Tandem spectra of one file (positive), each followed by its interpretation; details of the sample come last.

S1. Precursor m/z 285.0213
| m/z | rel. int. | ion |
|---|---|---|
| 156.011 | 100 | C6H6NO2S+ |
| 108.044 | 77 | C6H6NO+ |
| 92.050 | 18 | C6H6N+ |
| 130.016 | 16 | C4H5ClN3+ |
| 157.015 | 9 |  |
| 109.047 | 9 |  |
| 131.014 | 3 |  |
| 207.063 | 3 |  |
| 132.012 | 3 |  |
| 184.075 | 3 |  |
| 193.960 | 2 |  |
| 163.021 | 2 |  |
| 92.129 | 2 |  |
| 158.008 | 2 |  |
| 154.020 | 2 |  |
| 94.060 | 2 |  |
| 144.021 | 2 |  |
| 152.158 | 2 |  |
| 129.007 | 2 |  |
| 67.909 | 2 |  |
| 182.163 | 2 |  |
| 224.938 | 2 |  |
| 128.000 | 2 |  |
| 130.048 | 2 |  |
| 133.108 | 2 |  |
| 93.053 | 2 |  |
| 79.954 | 2 |  |
| 105.070 | 2 |  |
| 165.063 | 2 |  |
| 225.158 | 2 |  |
| 272.997 | 2 |  |
| 179.112 | 2 |  |
| 229.965 | 2 |  |
| 140.993 | 2 |  |
| 92.951 | 2 |  |
| 209.124 | 2 |  |
Assignment: Likely Sulfachloropyridazine, Nc1ccc(S(=O)(=O)Nc2ccc(Cl)nn2)cc1 (C10H9ClN4O2S, [M+H]+). Class: Benzene and substituted derivatives. Retention 3.5 min.
Chance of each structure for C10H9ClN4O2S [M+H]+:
- Sulfachloropyridazine, Nc1ccc(S(=O)(=O)Nc2ccc(Cl)nn2)cc1 (76%)
- Sulfaclozine, Nc1ccc(S(=O)(=O)Nc2cncc(Cl)n2)cc1 (4%)
- not listed (20%)

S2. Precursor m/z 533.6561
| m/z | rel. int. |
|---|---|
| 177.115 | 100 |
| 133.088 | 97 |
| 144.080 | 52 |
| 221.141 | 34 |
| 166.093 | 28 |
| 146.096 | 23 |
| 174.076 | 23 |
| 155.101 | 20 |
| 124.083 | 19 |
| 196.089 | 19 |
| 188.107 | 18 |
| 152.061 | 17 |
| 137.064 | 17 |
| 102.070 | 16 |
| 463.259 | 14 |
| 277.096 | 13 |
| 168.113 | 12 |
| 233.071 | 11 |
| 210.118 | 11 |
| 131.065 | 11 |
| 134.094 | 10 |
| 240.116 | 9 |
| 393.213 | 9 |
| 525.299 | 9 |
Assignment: Fragments with one fitting formula: 146.096 C10H12N+, 144.080 C10H10N+. Retention 5.4 min.

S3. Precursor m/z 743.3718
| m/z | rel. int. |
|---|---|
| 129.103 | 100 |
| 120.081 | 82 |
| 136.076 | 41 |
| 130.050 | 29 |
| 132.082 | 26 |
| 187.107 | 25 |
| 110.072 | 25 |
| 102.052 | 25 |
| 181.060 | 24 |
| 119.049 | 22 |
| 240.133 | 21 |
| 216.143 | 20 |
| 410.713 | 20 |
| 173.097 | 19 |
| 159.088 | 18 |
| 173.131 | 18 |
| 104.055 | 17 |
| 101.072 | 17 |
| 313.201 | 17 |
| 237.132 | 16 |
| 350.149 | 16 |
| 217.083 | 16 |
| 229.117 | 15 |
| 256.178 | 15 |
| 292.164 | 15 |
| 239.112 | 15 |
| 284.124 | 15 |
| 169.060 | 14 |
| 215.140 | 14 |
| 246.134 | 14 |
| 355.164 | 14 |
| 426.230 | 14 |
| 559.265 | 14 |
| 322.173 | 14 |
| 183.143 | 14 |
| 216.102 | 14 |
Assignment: Fragments with one fitting formula: 132.082 C9H10N+, 129.103 C6H13N2O+, 120.081 C8H10N+, 101.072 C4H9N2O+. Possible markers: 120.081 (phenylalanine immonium). Retention 6.5 min.

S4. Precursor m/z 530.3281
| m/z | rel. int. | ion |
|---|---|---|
| 530.329 | 100 | C23H44N7O7+ precursor |
| 417.246 | 57 |  |
| 271.178 | 29 |  |
| 225.126 | 14 |  |
| 175.120 | 12 |  |
| 110.070 | 11 | C5H8N3+ |
| 253.166 | 10 | C12H21N4O2+ |
| 129.102 | 10 | C6H13N2O+ |
| 418.244 | 9 | C21H32N5O4+ |
| 399.234 | 9 |  |
| 115.088 | 8 | C5H11N2O+ |
| 244.133 | 8 | C15H18NO2+ |
| 159.082 | 7 |  |
| 246.186 | 7 | C16H24NO+ |
| 131.118 | 7 | C6H15N2O+ |
| 228.171 | 7 | C11H22N3O2+ |
| 243.139 | 7 |  |
| 484.336 | 6 |  |
| 183.148 | 6 | C10H19N2O+ |
| 254.152 | 6 |  |
| 158.092 | 6 | C6H12N3O2+ |
| 187.111 | 6 | C13H15O+ |
| 384.259 | 6 | C18H34N5O4+ |
| 173.130 | 5 |  |
| 201.119 | 5 |  |
| 395.207 | 5 |  |
| 216.103 | 5 |  |
| 402.288 | 5 | C22H36N5O2+ |
| 387.229 | 5 |  |
| 120.081 | 5 | C8H10N+ |
| 157.108 | 5 | C6H13N4O+ |
| 156.112 | 4 | C7H14N3O+ |
| 248.153 | 4 |  |
| 418.110 | 4 |  |
| 104.052 | 4 |  |
| 229.150 | 4 |  |
Assignment: C23H44N7O7+; most likely C23H43N7O7 as [M+H]+. No structure assigned. A better scan would help confirm this. Retention 4.2 min.

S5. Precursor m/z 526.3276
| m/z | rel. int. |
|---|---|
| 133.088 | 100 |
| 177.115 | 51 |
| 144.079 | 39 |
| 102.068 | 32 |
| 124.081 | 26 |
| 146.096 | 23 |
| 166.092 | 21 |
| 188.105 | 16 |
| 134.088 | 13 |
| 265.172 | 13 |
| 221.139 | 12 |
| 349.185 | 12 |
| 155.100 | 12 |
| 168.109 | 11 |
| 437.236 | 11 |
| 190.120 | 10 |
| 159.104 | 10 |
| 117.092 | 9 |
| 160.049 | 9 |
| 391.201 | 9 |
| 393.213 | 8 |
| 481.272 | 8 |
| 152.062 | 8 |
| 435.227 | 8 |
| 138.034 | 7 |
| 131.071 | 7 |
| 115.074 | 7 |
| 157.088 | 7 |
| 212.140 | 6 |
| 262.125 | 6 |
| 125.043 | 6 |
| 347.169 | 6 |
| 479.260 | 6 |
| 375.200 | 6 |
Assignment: Fragments with one fitting formula: 146.096 C10H12N+, 117.092 C6H13O2+. Retention 5.4 min.

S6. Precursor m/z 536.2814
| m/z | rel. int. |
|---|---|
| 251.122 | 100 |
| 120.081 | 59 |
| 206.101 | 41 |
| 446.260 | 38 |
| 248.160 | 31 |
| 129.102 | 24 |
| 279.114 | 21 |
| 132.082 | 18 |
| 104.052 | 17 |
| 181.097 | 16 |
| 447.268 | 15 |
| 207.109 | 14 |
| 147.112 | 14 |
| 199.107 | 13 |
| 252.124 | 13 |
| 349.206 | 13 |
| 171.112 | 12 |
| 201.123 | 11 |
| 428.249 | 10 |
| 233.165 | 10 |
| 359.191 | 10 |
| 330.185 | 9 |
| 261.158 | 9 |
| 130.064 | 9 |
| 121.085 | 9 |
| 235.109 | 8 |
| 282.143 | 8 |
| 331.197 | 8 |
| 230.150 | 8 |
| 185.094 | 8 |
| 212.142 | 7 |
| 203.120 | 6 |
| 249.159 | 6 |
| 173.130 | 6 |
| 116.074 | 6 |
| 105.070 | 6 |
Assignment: Fragments with one fitting formula: 132.082 C9H10N+, 120.081 C8H10N+, 105.070 C8H9+. Possible markers: 120.081 (phenylalanine immonium). Retention 4.7 min.

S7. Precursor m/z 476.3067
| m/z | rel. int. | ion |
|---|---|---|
| 133.086 | 100 | C6H13O3+ |
| 177.112 | 60 | C8H17O4+ |
| 459.280 | 33 | C20H43O11+ loss of NH3 |
| 221.140 | 16 |  |
| 129.103 | 10 |  |
| 131.071 | 9 |  |
| 134.089 | 9 |  |
| 353.221 | 8 |  |
| 185.095 | 7 | C13H13O+ |
| 415.253 | 7 | C18H39O10+ loss of C2H7NO |
| 170.065 | 7 | C4H12NO6+ |
| 460.272 | 6 | C19H42NO11+ loss of CH4 |
| 135.091 | 6 |  |
| 265.160 | 6 |  |
| 327.207 | 6 |  |
| 283.171 | 6 |  |
| 249.111 | 5 | C14H17O4+ |
| 371.223 | 5 |  |
| 273.125 | 5 |  |
| 183.151 | 5 |  |
| 89.067 | 5 |  |
| 212.100 | 5 |  |
| 377.235 | 5 |  |
| 355.321 | 5 |  |
| 416.830 | 4 |  |
| 383.161 | 4 |  |
| 179.123 | 4 |  |
| 205.108 | 4 | C9H17O5+ |
| 309.194 | 4 |  |
| 395.195 | 4 |  |
| 127.069 | 4 |  |
| 225.105 | 4 |  |
| 453.218 | 4 |  |
| 111.026 | 4 |  |
| 158.064 | 4 |  |
| 461.290 | 4 |  |
Assignment: Likely decaethylene glycol, OCCOCCOCCOCCOCCOCCOCCOCCOCCOCCO (C20H42O11, [M+NH4]+). Class: Organooxygen compounds. Retention 3.5 min.
Chance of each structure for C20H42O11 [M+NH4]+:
- decaethylene glycol, OCCOCCOCCOCCOCCOCCOCCOCCOCCOCCO (72%)
- not listed (28%)

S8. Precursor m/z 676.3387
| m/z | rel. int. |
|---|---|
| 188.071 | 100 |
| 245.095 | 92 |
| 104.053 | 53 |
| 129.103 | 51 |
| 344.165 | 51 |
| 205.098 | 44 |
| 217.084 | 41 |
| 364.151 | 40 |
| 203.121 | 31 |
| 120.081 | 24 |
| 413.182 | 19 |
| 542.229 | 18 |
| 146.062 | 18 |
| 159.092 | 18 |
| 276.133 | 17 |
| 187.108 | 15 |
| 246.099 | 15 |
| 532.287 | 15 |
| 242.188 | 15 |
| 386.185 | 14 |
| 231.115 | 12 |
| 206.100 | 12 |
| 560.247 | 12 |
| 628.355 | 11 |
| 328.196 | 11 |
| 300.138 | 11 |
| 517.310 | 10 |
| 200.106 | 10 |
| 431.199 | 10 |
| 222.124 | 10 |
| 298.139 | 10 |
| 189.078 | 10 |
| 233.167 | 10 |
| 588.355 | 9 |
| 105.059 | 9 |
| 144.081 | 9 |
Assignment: Fragments with one fitting formula: 144.081 C10H10N+, 129.103 C6H13N2O+, 120.081 C8H10N+. Possible markers: 120.081 (phenylalanine immonium). Retention 6.4 min.

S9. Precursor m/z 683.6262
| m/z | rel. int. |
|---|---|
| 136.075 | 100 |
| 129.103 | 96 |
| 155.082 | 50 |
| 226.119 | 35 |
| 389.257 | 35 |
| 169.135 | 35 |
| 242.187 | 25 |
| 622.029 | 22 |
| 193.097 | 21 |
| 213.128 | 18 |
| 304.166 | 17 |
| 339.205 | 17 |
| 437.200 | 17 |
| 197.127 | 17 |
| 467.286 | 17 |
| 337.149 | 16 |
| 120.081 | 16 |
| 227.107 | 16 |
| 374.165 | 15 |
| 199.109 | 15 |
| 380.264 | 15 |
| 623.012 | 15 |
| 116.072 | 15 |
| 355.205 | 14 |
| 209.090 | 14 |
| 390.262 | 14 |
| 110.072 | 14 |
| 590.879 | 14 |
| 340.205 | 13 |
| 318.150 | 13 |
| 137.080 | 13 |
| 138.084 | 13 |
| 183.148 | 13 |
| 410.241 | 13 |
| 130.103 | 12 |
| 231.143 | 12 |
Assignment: Fragments with one fitting formula: 129.103 C6H13N2O+, 120.081 C8H10N+. Possible markers: 120.081 (phenylalanine immonium). Retention 4.8 min.

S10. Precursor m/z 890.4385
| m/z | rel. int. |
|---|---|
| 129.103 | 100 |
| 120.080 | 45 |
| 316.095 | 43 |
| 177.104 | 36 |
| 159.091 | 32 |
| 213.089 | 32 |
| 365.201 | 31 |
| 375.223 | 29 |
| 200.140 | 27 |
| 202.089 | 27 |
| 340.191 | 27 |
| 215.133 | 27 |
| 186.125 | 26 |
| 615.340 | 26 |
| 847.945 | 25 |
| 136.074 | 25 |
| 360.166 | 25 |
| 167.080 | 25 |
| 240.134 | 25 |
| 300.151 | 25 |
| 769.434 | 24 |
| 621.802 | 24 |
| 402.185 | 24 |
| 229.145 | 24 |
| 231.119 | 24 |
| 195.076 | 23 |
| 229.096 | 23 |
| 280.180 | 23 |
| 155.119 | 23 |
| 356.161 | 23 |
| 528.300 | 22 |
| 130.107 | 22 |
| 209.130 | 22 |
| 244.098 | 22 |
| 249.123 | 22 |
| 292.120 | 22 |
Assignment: Fragments with one fitting formula: 155.119 C8H15N2O+, 129.103 C6H13N2O+. Retention 5.9 min.

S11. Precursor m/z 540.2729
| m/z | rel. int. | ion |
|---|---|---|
| 233.189 | 100 | C16H25O+ |
| 234.193 | 20 |  |
| 179.049 | 15 |  |
| 308.091 | 14 | C10H18N3O6S+ |
| 233.058 | 9 |  |
| 162.021 | 7 | C5H8NO3S+ |
| 130.050 | 6 | C5H8NO3+ |
| 144.017 | 5 |  |
| 291.069 | 3 |  |
| 163.016 | 3 |  |
| 245.058 | 3 |  |
| 235.195 | 3 |  |
| 217.152 | 2 |  |
| 347.233 | 2 |  |
| 337.204 | 2 |  |
| 360.100 | 2 |  |
| 141.074 | 2 |  |
| 310.099 | 2 |  |
| 158.998 | 2 |  |
| 325.214 | 2 |  |
| 217.173 | 2 |  |
| 300.934 | 2 |  |
| 411.224 | 2 |  |
| 245.094 | 2 |  |
| 199.140 | 2 |  |
| 225.117 | 2 |  |
| 218.163 | 2 |  |
| 229.998 | 2 |  |
| 360.938 | 2 |  |
| 210.829 | 2 |  |
| 249.137 | 2 |  |
| 211.199 | 2 |  |
| 233.106 | 2 |  |
| 254.912 | 2 |  |
| 170.028 | 2 |  |
| 279.070 | 2 |  |
Assignment: Best ion formula, uncertain: C26H42N3O7S+. Class: Carboxylic acids and derivatives. Retention 6.4 min.

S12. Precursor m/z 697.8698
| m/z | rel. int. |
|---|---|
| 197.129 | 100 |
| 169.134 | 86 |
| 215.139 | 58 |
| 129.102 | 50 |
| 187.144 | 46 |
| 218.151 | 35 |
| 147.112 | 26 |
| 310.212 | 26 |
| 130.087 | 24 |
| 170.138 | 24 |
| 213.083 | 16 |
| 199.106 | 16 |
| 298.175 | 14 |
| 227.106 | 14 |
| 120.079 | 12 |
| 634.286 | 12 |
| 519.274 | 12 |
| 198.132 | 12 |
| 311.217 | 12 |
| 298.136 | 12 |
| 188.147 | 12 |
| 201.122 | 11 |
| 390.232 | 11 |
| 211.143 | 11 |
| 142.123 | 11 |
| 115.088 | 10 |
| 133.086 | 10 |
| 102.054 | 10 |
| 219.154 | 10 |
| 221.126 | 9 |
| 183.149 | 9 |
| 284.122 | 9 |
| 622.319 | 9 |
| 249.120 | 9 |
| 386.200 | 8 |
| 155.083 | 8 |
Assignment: Fragments with one fitting formula: 169.134 C9H17N2O+, 130.087 C6H12NO2+, 102.054 C4H8NO2+. Retention 4.2 min.

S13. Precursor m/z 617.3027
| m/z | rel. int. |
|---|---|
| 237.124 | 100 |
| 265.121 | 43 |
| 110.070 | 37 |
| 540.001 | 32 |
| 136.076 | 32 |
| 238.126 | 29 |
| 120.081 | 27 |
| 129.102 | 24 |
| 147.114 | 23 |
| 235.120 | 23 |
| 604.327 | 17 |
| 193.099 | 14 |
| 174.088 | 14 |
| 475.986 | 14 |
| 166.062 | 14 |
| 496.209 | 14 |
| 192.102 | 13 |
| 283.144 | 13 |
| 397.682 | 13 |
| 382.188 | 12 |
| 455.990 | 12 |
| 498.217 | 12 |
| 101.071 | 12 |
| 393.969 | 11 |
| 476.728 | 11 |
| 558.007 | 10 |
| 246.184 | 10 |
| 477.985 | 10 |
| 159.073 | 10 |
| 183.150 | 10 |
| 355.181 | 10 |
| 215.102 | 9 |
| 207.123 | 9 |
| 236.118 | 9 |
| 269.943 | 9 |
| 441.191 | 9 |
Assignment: Fragments with one fitting formula: 136.076 C8H10NO+, 120.081 C8H10N+, 101.071 C4H9N2O+. Possible markers: 136.076 (tyrosine immonium), 120.081 (phenylalanine immonium). Retention 4.3 min.

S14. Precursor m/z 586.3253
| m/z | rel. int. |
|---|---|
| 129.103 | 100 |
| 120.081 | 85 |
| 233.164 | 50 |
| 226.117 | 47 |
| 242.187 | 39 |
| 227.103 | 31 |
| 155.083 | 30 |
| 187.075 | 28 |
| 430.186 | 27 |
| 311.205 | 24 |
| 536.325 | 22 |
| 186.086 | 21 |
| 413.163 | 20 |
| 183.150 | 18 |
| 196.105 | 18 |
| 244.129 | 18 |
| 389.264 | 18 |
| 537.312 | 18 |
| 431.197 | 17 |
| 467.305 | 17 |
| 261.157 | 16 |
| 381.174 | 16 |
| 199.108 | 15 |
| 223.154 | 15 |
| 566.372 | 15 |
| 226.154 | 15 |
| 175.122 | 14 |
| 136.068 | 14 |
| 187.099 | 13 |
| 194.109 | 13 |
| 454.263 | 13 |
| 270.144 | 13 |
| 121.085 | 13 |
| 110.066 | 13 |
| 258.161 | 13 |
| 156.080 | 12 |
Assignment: Fragments with one fitting formula: 156.080 C11H10N+, 129.103 C6H13N2O+, 120.081 C8H10N+. Possible markers: 120.081 (phenylalanine immonium). Retention 4.5 min.

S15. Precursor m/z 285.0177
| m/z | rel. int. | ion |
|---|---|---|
| 108.043 | 100 |  |
| 156.010 | 87 |  |
| 92.048 | 15 |  |
| 130.015 | 14 | C4H5ClN3+ |
| 109.045 | 8 |  |
| 157.012 | 4 |  |
| 132.012 | 4 | C4H6NO2S+ |
| 158.005 | 4 |  |
| 184.074 | 2 |  |
| 219.042 | 2 |  |
| 93.052 | 2 |  |
| 131.020 | 1 |  |
| 285.019 | 1 | C10H10ClN4O2S+ precursor |
| 193.955 | 1 |  |
Assignment: Tentatively Sulfachloropyridazine, Nc1ccc(S(=O)(=O)Nc2ccc(Cl)nn2)cc1 (C10H9ClN4O2S, [M+H]+). Class: Benzene and substituted derivatives. Retention 3.7 min.
Chance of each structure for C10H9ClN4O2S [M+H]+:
- Sulfachloropyridazine, Nc1ccc(S(=O)(=O)Nc2ccc(Cl)nn2)cc1 (65%)
- Sulfaclozine, Nc1ccc(S(=O)(=O)Nc2cncc(Cl)n2)cc1 (5%)
- not listed (30%)

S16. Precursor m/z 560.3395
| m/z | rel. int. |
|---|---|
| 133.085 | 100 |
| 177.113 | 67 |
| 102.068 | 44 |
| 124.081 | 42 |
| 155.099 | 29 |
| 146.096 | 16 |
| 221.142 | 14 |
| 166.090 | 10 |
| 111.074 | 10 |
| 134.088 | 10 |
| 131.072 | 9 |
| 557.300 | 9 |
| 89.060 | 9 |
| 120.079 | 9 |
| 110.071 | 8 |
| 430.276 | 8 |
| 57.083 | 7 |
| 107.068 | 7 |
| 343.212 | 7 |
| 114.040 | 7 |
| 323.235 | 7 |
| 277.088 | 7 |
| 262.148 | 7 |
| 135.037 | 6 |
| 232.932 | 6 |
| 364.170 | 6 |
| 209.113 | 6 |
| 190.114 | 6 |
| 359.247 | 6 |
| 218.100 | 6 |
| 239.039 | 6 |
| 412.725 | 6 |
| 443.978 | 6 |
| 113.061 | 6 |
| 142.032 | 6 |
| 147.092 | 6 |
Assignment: Fragments with one fitting formula: 146.096 C10H12N+, 89.060 C4H9O2+. Retention 4.9 min.

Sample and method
Sample origin: Homo sapiens
Instrument: maXis
Study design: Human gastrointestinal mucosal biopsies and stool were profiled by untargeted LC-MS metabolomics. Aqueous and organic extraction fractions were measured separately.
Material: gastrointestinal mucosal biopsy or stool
Method: aqueous extract, maXis
Dataset: Human dataset
Repository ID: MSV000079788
